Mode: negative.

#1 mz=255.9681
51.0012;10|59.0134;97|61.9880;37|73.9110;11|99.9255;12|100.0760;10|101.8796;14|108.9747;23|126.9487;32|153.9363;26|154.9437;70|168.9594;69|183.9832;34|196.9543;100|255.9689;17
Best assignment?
Reads as inorganic or metal-containing ion. Estimated probability 0.80. The spectrum may be mixed. Retention time: 291 s. Collision energy 35.

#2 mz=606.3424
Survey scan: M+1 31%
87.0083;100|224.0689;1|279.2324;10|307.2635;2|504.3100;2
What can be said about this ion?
Small ions: 87.0083 C3H3O3-. Candidate ion formulas, none certain: C36H48NO7- (score 0.09, explains 94%). Retention time: 291 s. Collision energy 35.

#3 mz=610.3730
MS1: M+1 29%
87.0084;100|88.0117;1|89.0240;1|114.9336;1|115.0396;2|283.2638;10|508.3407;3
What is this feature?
Tentatively the lipid PC 20:0 (C28H56NO8P, [M+HCOO]-). Estimated probability 0.57. Retention time: 291 s. Collision energy 35.
Peak formulas, by exact mass: 283.2638 C18H35O2-; 87.0084 C3H3O3-

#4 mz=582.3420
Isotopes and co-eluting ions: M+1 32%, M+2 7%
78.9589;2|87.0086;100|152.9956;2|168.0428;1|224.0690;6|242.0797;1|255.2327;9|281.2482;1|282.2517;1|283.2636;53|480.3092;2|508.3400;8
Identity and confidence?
Likely the lipid PC 18:0 (C26H52NO8P, [M+HCOO]-). Estimated probability 0.78. Retention time: 291 s. Collision energy 35.
Peak formulas, by exact mass: 283.2636 C18H35O2-; 255.2327 C16H31O2-; 224.0690 C7H15NO5P-; 87.0086 C3H3O3-

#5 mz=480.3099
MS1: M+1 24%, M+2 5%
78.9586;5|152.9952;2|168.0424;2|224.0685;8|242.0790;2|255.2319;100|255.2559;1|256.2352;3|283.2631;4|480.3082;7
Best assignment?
C23H47NO7P-; most likely C23H48NO7P as [M-H]-. No structure assigned. Class: Glycerophospholipids. Estimated probability 0.99. Retention time: 291 s. Collision energy 35.
Ranked candidates for C23H48NO7P [M-H]-: CCCCCCCCCCCCCCCC(=O)OCC(O)COP(=O)(O)OCCN(C)C: 30%; none of these: 70%
Peak formulas, by exact mass: 480.3082 C23H47NO7P- (precursor); 255.2319 C16H31O2-; 224.0685 C7H15NO5P-; 78.9586 O3P-

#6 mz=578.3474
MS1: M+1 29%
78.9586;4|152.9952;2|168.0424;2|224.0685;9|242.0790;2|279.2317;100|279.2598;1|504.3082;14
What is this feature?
Likely the lipid LPC 18:2 (C26H50NO7P, [M+CH3COO]-). Estimated probability 0.86. Retention time: 291 s. Collision energy 35.
Peak formulas, by exact mass: 504.3082 C25H47NO7P- (loss of C3H6O2); 279.2317 C18H31O2-; 224.0685 C7H15NO5P-

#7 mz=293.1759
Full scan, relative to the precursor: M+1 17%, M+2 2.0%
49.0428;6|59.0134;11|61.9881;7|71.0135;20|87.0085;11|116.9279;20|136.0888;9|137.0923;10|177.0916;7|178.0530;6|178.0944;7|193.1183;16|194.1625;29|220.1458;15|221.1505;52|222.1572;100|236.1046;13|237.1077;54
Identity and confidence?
Tentative composition C17H25O4-. Some main peaks are unassigned, so the spectrum may be mixed. Retention time: 292 s. Collision energy 35.

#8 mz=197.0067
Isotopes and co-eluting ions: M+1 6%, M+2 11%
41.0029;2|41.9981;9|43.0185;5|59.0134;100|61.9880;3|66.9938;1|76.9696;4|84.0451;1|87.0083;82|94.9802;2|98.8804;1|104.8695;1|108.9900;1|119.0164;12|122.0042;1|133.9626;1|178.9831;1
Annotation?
C6H6NaO6-; most likely C5H6O4 as [M-H+HCOONa]-. No structure assigned. This ion alone may not settle the call. Estimated probability 0.89. Retention time: 292 s. Collision energy 35.
Peak formulas, by exact mass: 87.0083 C3H3O3- (loss of C3H3NaO3); 59.0134 C2H3O2- (loss of C4H3NaO4); 43.0185 C2H3O- (loss of C4H3NaO5)

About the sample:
Organism or sample type: Homo sapiens
Instrument: Thermo Orbitrap Fusion Lumos Tribrid
Study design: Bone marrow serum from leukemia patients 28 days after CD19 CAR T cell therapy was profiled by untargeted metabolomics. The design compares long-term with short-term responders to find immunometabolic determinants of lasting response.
Method: HILIC negative
Time: day 28 after CAR T infusion
Material: bone marrow serum
Treatment: CD19 CAR T cell therapy
Clinical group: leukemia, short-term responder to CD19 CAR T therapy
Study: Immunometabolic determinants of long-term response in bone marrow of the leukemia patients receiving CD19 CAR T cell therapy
